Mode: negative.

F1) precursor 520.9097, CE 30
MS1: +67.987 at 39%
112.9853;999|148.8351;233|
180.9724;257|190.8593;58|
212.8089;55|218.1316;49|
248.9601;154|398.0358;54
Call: Reads as inorganic or metal-containing ion. Estimated probability 0.80. RT 14.5 min.

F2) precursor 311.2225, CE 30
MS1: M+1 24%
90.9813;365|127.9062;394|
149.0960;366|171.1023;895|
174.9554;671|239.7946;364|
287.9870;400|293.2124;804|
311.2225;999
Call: The ion is C18H31O4-. RT 14.5 min.

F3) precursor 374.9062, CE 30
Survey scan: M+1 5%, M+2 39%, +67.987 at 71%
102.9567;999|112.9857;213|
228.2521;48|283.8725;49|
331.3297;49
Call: Reads as salt cluster ion (C5H5O10ClNa5-). Estimated probability 0.89. RT 14.5 min.

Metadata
Organism or sample type: Helicoverpa armigera
Acquired on: Thermo Fusion Tribrid Orbitrap
Treatment: artificial diet (control)
Time: early response (0.5-6 h)
Material: whole larvae
Medium: artificial diet
Method: negative mode
This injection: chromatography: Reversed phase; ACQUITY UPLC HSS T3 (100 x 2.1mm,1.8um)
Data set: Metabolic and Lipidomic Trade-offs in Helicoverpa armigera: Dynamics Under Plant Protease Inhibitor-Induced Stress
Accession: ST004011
